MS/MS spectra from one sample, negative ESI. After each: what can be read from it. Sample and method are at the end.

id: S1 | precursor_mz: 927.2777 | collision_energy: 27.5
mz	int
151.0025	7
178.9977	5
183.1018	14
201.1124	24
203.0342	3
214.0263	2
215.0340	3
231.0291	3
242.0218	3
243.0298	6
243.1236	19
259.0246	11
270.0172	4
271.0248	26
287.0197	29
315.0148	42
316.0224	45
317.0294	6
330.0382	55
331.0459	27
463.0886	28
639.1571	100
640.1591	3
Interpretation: Best ion formula, uncertain: C41H51O24-. Confidence 0.57.
Peaks:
  243.0298 = C13H7O5-
  243.1236 = C12H19O5-
  259.0246 = C13H7O6-
  316.0224 = C15H8O8-•
  330.0382 = C16H10O8-•
  331.0459 = C16H11O8-
  463.0886 = C21H19O12-
  639.1571 = C28H31O17-

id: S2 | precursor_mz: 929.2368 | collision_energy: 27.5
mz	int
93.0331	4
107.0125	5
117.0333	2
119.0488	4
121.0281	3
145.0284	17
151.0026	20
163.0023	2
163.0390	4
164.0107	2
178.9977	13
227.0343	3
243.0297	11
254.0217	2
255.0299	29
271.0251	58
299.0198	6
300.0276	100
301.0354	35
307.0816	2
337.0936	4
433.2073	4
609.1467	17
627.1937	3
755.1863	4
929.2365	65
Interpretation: C43H45O23-; most likely C43H46O23 as [M-H]-. No structure assigned. Likely class: Flavonoids. Confidence 0.83.
Peaks:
  243.0297 = C13H7O5-
  300.0276 = C15H8O7-•
  301.0354 = C15H9O7-
  337.0936 = C16H17O8-
  433.2073 = C20H33O10-
  609.1467 = C27H29O16-
  929.2365 = C43H45O23- precursor

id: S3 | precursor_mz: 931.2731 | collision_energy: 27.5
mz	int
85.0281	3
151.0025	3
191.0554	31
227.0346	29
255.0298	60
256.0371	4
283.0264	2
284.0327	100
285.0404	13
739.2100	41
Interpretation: [M+HCOO]- of C39H50O23; a weak lead is Astrasikokioside I, CC1OC(OCC2OC(Oc3c(-c4ccc(O)cc4)oc4cc(OC5OC(C)C(O)C(O)C5O)cc(O)c4c3=O)C(OC3OC(C)C(O)C(O)C3O)C(O)C2O)C(O)C(O)C1O or something close to it. Likely class: Flavonoids. Confidence 0.53.
Peaks:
  191.0554 = C7H11O6-
  227.0346 = C13H7O4-
  284.0327 = C15H8O6-•
  285.0404 = C15H9O6-
  739.2100 = C33H39O19-
Possible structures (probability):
  CC1OC(OCC2OC(Oc3c(-c4ccc(O)cc4)oc4cc(O)cc(O)c4c3=O)C(OC3OC(C)C(O)C(OC4OC(C)C(O)C(O)C4O)C3O)C(O)C2O)C(O)C(O)C1O as [M+HCOO]- 20%
  Astrasikokioside I, CC1OC(OCC2OC(Oc3c(-c4ccc(O)cc4)oc4cc(OC5OC(C)C(O)C(O)C5O)cc(O)c4c3=O)C(OC3OC(C)C(O)C(O)C3O)C(O)C2O)C(O)C(O)C1O as [M+HCOO]- 6%
  CC1OC(OCC2OC(Oc3c(-c4ccc(O)cc4)oc4cc(O)cc(O)c4c3=O)C(OC3OC(C)C(O)C(OC4OCC(O)C(O)C4O)C3O)C(O)C2O)C(O)C(O)C1O as [M+CH3COO]- 5%
  CC1OC(OCC2OC(Oc3c(-c4cccc(O)c4)oc4cc(OC5OC(C)C(O)C(O)C5O)cc(O)c4c3=O)C(OC3OC(C)C(O)C(O)C3O)C(O)C2O)C(O)C(O)C1O as [M+HCOO]- 4%
  CC1OC(O)C(O)C(OCC2OC(Oc3c(-c4ccc(O)cc4)oc4cc(OC5C(O)C(C)OC(O)C5O)cc(O)c4c3=O)C(OOC3OC(CO)C(O)C(O)C3O)C(O)C2(C)O)C1O as [M-H]- 3%
  other 62%

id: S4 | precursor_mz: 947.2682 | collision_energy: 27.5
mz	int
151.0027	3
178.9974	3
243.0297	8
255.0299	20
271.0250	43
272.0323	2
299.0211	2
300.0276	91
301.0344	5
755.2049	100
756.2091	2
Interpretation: [M+HCOO]- of C39H50O24; a weak lead is CC1OC(OCC2OC(Oc3c(-c4ccc(O)c(O)c4)oc4cc(O)cc(O)c4c3=O)C(OC3OC(C)C(O)C(OC4OC(C)C(O)C(O)C4O)C3O)C(O)C2O)C(O)C(O)C1O or something close to it. Likely class: Flavonoids. Confidence 0.53.
Peaks:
  243.0297 = C13H7O5-
  300.0276 = C15H8O7-•
  755.2049 = C33H39O20-
Possible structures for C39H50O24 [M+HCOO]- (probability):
  CC1OC(OCC2OC(Oc3c(-c4ccc(O)c(O)c4)oc4cc(O)cc(O)c4c3=O)C(OC3OC(C)C(O)C(OC4OC(C)C(O)C(O)C4O)C3O)C(O)C2O)C(O)C(O)C1O 16%
  CC1OC(OCC2OC(Oc3c(-c4ccc(O)c(O)c4)oc4c(OC5OC(C)C(O)C(O)C5O)ccc(O)c4c3=O)C(OC3OC(C)C(O)C(O)C3O)C(O)C2O)C(O)C(O)C1O 9%
  other 75%

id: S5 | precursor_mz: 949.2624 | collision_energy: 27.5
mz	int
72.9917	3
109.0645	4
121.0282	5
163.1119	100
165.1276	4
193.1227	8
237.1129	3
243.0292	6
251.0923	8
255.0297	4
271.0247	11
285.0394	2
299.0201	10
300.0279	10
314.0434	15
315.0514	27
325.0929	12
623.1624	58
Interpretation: Best ion formula, uncertain: C43H49O24-. Confidence 0.81.
Peaks:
  193.1227 = C12H17O2-
  243.0292 = C13H7O5-
  251.0923 = C13H15O5-
  314.0434 = C16H10O7-•
  315.0514 = C16H11O7-
  325.0929 = C15H17O8-
  623.1624 = C28H31O16-

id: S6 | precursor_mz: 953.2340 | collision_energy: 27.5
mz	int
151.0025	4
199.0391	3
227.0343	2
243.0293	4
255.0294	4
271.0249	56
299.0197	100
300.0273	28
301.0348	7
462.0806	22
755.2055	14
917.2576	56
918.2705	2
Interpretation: C39H50ClO25-; most likely C39H50O25 as [M+Cl]-. No structure assigned. Confidence 0.79.
Peaks:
  300.0273 = C15H8O7-•
  301.0348 = C15H9O7-
  462.0806 = C21H18O12-•
  755.2055 = C33H39O20-
  917.2576 = C39H49O25- (loss of HCl)
Possible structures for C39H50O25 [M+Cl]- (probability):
  Quercetin 3-(glucosyl-(1->4)-rhamnoside) 7-rutinoside, CC1OC(OCC2OC(Oc3cc(O)c4c(=O)c(OC5OC(C)C(OC6OC(CO)C(O)C(O)C6O)C(O)C5O)c(-c5ccc(O)c(O)c5)oc4c3)C(O)C(O)C2O)C(O)C(O)C1O 12%
  CC1OC(OCC2OC(Oc3c(-c4ccc(O)c(O)c4)oc4cc(OC5OC(CO)C(O)C(O)C5O)cc(O)c4c3=O)C(OC3OC(C)C(O)C(O)C3O)C(O)C2O)C(O)C(O)C1O 11%
  CC1OC(OCC2OC(Oc3c(-c4ccc(O)c(O)c4)oc4cc(OC5OC(C)C(O)C(O)C5O)cc(O)c4c3=O)C(OC3OC(CO)C(O)C(O)C3O)C(O)C2O)C(O)C(O)C1O 9%
  CC1OC(OCC2OC(Oc3c(-c4ccc(O)c(O)c4)oc4cc(OC5OC(C)C(O)C(O)C5O)cc(O)c4c3=O)C(O)C(OC3OC(CO)C(O)C(O)C3O)C2O)C(O)C(O)C1O 8%
  CC1OC(OC2C(C)OC(Oc3c(-c4ccc(O)c(O)c4)oc4cc(OC5OC(COC6OC(CO)C(O)C(O)C6O)C(O)C(O)C5O)cc(O)c4c3=O)C(O)C2O)C(O)C(O)C1O (in silico) 6%
  other 54%

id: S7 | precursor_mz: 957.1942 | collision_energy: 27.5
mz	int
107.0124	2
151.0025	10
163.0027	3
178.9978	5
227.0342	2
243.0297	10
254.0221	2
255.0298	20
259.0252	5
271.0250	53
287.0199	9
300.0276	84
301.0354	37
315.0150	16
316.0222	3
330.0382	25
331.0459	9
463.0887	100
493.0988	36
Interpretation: Best ion formula, uncertain: C43H41O25-. Confidence 0.80.
Peaks:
  243.0297 = C13H7O5-
  259.0252 = C13H7O6-
  300.0276 = C15H8O7-•
  301.0354 = C15H9O7-
  330.0382 = C16H10O8-•
  331.0459 = C16H11O8-
  463.0887 = C21H19O12-
  493.0988 = C22H21O13-

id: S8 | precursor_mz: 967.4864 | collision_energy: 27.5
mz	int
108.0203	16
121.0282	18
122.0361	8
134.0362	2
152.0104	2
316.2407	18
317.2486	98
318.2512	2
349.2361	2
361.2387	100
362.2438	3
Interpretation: Low-mass fragments fit 122.0361 C5H4N3O-, 108.0203 C4H2N3O-.

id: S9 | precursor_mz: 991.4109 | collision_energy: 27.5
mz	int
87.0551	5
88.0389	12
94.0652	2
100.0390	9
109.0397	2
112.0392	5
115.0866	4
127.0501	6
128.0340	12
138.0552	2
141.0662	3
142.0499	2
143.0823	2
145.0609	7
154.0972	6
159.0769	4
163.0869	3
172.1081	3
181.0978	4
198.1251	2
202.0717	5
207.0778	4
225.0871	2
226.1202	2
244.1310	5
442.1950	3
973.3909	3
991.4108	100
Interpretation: Low-mass fragments fit 143.0823 C6H11N2O2-.

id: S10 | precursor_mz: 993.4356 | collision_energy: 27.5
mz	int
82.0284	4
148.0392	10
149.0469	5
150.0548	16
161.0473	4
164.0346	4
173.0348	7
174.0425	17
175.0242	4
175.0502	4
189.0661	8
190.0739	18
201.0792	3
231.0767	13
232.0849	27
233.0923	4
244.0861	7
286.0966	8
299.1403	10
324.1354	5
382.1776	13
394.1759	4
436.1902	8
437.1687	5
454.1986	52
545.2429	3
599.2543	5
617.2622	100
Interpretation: Low-mass fragments fit 174.0425 C7H4N5O-, 149.0469 C6H5N4O-.

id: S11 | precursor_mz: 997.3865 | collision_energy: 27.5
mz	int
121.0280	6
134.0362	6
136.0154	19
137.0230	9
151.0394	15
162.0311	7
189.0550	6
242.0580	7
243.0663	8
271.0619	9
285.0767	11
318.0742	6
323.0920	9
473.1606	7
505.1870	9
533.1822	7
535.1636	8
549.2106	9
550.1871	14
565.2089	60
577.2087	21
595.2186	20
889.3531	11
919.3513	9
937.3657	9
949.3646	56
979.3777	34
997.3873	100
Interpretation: Precursor loses H2O to 979.3777, C2H4O2 to 937.3657.

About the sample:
Study organism: Ginkgo biloba
MS platform: Q Exactive
Study: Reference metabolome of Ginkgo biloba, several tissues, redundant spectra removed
